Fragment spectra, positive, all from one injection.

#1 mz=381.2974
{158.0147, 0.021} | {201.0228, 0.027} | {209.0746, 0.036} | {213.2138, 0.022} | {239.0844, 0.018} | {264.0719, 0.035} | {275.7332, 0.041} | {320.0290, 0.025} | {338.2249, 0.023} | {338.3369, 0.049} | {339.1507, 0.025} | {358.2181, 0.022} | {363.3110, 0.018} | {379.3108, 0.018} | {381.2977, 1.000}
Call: Ion formula C21H42NaO4+; adduct and structure open. Another ion of the same compound would help confirm this. Elutes at 5.5 min.

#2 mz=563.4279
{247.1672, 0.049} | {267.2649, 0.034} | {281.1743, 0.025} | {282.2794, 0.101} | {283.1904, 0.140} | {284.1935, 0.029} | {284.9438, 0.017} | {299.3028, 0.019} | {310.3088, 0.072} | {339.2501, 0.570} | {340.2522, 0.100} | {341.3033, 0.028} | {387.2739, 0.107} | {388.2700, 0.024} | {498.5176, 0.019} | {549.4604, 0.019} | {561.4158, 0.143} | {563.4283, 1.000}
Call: Tentative composition C32H60NaO6+. A better scan would help confirm this. Elutes at 5.5 min.

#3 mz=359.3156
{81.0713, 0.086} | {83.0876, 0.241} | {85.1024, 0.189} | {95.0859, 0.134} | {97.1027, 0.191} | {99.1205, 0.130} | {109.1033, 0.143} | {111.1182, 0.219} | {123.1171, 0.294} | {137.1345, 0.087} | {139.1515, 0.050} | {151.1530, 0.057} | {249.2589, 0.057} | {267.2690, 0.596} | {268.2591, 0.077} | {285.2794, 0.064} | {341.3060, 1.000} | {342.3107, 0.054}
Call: A weak lead: MG 18:0, C21H42O4, [M+H]+. A better scan would help confirm this. Estimated probability 0.54. Elutes at 5.6 min.
Assigned peaks: 85.1024 C6H13+ | 95.0859 C7H11+ | 111.1182 C8H15+ | 123.1171 C9H15+ | 249.2589 C18H33+ | 267.2690 C18H35O+ loss of C3H8O3 | 285.2794 C18H37O2+ loss of C3H6O2 | 341.3060 C21H41O3+ loss of H2O

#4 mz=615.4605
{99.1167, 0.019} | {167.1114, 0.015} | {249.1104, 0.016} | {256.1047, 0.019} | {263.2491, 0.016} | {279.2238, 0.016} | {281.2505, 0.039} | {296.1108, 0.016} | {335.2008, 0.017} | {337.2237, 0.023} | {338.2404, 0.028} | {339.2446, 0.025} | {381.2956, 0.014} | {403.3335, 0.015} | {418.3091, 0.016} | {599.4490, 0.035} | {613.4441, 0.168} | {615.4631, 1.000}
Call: Tentative composition C36H64NaO6+. A better scan would help confirm this. Elutes at 5.6 min.

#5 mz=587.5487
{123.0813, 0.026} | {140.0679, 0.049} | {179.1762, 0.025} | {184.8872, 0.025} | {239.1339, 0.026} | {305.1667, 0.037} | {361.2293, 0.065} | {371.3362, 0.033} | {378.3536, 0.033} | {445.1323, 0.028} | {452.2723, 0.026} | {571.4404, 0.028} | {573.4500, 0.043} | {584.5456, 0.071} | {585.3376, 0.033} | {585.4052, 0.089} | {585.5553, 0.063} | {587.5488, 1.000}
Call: Ion formula C36H72N2NaO2+; adduct and structure open. Another ion of the same compound would help confirm this. Elutes at 5.6 min.

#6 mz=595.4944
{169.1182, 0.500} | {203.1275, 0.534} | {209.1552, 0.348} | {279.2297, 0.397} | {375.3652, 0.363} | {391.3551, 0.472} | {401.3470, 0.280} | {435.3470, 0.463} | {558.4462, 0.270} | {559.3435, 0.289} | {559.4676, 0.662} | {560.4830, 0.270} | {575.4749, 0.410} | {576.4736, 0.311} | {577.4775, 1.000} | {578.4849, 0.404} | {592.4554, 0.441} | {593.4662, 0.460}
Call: Ion formula C36H67O6+; adduct and structure open. A better scan would help confirm this. Elutes at 5.6 min.

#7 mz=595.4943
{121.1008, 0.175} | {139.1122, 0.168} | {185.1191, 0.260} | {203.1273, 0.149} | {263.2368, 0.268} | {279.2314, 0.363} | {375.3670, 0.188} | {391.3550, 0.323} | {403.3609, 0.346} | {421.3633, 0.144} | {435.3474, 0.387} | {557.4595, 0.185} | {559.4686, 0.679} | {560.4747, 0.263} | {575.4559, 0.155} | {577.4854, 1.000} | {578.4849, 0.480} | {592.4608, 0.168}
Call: Tentative composition C36H67O6+. Elutes at 5.7 min.

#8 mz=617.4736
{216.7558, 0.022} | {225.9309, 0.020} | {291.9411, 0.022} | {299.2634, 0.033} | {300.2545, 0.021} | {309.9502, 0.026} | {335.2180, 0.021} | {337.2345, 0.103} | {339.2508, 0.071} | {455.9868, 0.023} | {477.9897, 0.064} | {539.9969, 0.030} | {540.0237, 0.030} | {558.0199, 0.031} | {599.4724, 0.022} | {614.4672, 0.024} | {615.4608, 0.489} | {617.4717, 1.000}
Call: Formula candidates: C33H65N2O8+ (44% of fragment height). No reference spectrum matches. Elutes at 5.7 min.

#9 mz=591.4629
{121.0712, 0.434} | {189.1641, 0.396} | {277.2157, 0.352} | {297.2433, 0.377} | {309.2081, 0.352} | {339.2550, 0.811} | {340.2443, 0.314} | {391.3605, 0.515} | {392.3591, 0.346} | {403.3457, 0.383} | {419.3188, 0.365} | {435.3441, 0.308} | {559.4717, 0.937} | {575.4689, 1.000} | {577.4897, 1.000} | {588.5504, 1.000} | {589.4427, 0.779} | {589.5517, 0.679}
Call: No formula scored well. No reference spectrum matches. Elutes at 5.7 min.

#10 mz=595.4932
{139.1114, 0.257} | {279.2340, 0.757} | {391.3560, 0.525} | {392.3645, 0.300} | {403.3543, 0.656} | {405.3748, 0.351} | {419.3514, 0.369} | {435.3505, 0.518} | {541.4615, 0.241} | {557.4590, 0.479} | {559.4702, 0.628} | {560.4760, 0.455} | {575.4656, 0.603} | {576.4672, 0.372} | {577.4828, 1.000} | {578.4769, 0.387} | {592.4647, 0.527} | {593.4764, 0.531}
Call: Tentative composition C36H67O6+. Elutes at 5.7 min.

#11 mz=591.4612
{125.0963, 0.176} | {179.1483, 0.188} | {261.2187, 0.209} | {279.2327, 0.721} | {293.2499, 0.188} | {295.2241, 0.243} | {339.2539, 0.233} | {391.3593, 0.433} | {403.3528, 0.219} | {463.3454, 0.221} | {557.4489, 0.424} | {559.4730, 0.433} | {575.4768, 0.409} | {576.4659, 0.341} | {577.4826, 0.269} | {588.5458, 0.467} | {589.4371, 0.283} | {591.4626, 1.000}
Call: Tentative composition C36H63O6+. Elutes at 5.7 min.

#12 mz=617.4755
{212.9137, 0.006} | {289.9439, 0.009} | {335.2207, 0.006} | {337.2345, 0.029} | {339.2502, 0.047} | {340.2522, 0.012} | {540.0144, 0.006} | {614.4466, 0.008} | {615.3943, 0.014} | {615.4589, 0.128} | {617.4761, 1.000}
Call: Tentative composition C36H66NaO6+. Another ion of the same compound would help confirm this. Elutes at 5.7 min.

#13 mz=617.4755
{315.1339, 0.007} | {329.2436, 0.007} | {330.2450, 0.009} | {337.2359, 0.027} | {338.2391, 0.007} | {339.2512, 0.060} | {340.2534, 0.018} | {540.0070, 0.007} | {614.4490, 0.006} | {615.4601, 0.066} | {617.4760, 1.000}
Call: Ion C36H66NaO6+, likely [M+Na]+ of C36H66O6; structure open. Elutes at 5.7 min.

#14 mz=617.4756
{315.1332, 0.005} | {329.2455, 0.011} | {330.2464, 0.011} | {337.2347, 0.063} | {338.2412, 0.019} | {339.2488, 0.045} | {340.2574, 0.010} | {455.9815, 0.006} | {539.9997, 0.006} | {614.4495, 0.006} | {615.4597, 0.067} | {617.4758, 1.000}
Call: Tentative composition C36H66NaO6+. Another ion of the same compound would help confirm this. Elutes at 5.8 min.

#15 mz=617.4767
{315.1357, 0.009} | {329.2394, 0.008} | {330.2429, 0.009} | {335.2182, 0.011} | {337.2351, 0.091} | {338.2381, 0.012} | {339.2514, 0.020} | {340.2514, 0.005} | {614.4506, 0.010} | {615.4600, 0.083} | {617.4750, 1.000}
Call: Ion C36H66NaO6+, likely [M+Na]+ of C36H66O6; structure open. Elutes at 5.8 min.

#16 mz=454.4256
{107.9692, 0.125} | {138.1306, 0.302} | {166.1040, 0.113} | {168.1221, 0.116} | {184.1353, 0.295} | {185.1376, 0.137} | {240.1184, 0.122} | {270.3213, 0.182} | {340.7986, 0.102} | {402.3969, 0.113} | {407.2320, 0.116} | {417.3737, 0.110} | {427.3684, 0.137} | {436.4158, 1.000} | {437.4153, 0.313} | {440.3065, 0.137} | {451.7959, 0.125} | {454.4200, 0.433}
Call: A weak lead: Cer 28:1;O2, C28H55NO3, [M+H]+. Much of the strong signal is not assigned to this ion. Elutes at 5.9 min.

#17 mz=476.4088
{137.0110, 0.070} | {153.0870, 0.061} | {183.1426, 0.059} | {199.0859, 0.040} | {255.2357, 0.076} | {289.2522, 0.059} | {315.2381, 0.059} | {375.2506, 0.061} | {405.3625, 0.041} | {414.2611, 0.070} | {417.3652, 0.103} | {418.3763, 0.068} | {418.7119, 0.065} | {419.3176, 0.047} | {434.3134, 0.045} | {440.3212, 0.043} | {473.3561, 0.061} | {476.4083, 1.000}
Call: Tentative composition C28H55NNaO3+. Another ion of the same compound would help confirm this. Elutes at 5.9 min.

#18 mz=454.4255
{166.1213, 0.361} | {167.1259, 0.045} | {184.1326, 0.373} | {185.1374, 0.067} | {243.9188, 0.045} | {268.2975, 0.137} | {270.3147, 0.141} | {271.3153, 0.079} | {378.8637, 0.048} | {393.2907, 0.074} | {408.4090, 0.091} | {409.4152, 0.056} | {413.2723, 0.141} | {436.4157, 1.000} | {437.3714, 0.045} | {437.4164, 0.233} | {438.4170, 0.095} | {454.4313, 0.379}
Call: Tentative composition C28H56NO3+. A better scan would help confirm this. Elutes at 5.9 min.

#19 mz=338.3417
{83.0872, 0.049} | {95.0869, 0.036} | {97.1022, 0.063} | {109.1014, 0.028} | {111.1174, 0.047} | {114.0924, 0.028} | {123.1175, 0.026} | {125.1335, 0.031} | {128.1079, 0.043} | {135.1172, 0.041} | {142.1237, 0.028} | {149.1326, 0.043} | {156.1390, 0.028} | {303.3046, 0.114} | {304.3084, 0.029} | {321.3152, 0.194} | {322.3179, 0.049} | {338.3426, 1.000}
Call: A weak lead: FA 22:1 amide, C22H43NO, [M+H]+. Estimated probability 0.51. Elutes at 5.9 min.
Assigned peaks: 95.0869 C7H11+ | 97.1022 C7H13+ | 109.1014 C8H13+ | 111.1174 C8H15+ | 114.0924 C6H12NO+ | 123.1175 C9H15+ | 125.1335 C9H17+ | 128.1079 C7H14NO+ | 135.1172 C10H15+ | 142.1237 C8H16NO+ | 149.1326 C11H17+ | 156.1390 C9H18NO+ | 303.3046 C22H39+ loss of H2O + NH3 | 321.3152 C22H41O+ loss of NH3 | 338.3426 C22H44NO+ precursor

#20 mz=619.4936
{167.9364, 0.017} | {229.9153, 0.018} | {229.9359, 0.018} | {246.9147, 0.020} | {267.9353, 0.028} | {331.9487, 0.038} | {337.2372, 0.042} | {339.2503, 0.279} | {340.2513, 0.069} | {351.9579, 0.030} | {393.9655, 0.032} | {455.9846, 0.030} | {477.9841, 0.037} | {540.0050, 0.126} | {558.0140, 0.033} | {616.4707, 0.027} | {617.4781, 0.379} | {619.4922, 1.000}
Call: Tentative composition C38H67O6+. A better scan would help confirm this. Elutes at 5.9 min.

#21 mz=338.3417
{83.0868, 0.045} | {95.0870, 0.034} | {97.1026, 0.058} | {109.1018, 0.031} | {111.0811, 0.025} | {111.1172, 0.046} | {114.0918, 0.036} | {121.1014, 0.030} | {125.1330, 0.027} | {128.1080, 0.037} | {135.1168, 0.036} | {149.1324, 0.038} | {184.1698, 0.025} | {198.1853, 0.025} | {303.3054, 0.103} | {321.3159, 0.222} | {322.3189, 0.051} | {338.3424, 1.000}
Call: A weak lead: FA 22:1 amide, C22H43NO, [M+H]+. Estimated probability 0.51. Elutes at 5.9 min.
Assigned peaks: 83.0868 C6H11+ | 97.1026 C7H13+ | 109.1018 C8H13+ | 111.0811 C7H11O+ | 111.1172 C8H15+ | 114.0918 C6H12NO+ | 121.1014 C9H13+ | 125.1330 C9H17+ | 128.1080 C7H14NO+ | 135.1168 C10H15+ | 149.1324 C11H17+ | 184.1698 C11H22NO+ | 198.1853 C12H24NO+ | 303.3054 C22H39+ loss of H2O + NH3 | 321.3159 C22H41O+ loss of NH3 | 338.3424 C22H44NO+ precursor

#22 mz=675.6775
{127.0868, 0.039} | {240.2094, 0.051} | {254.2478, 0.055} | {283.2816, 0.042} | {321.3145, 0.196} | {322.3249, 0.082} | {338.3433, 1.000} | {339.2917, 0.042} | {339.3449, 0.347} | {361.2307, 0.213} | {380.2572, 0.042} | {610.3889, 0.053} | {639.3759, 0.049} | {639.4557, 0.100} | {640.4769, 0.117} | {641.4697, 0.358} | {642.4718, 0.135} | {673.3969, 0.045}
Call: Ion formula C44H87N2O2+; adduct and structure open. Elutes at 5.9 min.

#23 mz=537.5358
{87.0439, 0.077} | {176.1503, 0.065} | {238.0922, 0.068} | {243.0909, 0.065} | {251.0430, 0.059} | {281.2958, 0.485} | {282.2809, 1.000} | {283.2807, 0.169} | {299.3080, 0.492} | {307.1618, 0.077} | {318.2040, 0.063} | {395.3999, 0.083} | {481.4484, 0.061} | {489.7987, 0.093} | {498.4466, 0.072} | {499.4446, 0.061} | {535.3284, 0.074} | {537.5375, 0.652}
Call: Ion C34H69N2O2+, likely [M+H]+ of C34H68N2O2; structure open. Class: Fatty Acyls. Estimated probability 0.84. Elutes at 6.0 min.
Chance of each structure for C34H68N2O2 [M+H]+: 39% N-[2-(hexadecanoylamino)ethyl]hexadecanamide, CCCCCCCCCCCCCCCC(=O)NCCNC(=O)CCCCCCCCCCCCCCC | 9% 2-hexyl-N-[2-(2-hexyldecanoylamino)ethyl]decanamide, CCCCCCCCC(CCCCCC)C(=O)NCCNC(=O)C(CCCCCC)CCCCCCCC | 52% not listed
Assigned peaks: 87.0439 C4H7O2+ | 281.2958 C18H37N2+ | 282.2809 C18H36NO+ | 299.3080 C18H39N2O+ | 395.3999 C25H51N2O+ | 537.5375 C34H69N2O2+ precursor

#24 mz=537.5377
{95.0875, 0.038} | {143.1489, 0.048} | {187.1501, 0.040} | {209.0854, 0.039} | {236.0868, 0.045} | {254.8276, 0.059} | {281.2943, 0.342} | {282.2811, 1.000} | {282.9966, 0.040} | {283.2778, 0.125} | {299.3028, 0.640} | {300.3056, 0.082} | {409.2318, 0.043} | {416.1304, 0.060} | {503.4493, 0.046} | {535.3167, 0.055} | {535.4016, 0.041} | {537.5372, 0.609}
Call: Ion formula C34H69N2O2+; adduct and structure open. A better scan would help confirm this. Elutes at 6.0 min.

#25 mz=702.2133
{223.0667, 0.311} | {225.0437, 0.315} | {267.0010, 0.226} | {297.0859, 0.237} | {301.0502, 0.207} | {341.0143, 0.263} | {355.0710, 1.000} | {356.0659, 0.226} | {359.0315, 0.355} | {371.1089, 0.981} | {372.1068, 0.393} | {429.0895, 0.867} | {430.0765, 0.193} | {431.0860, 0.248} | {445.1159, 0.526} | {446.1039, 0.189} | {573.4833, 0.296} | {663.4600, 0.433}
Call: Reads as siloxane background ion. A better scan would help confirm this. Estimated probability 0.93. Elutes at 6.0 min.

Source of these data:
Species: Homo sapiens
MS platform: maXis
Title: DrugMetabolism
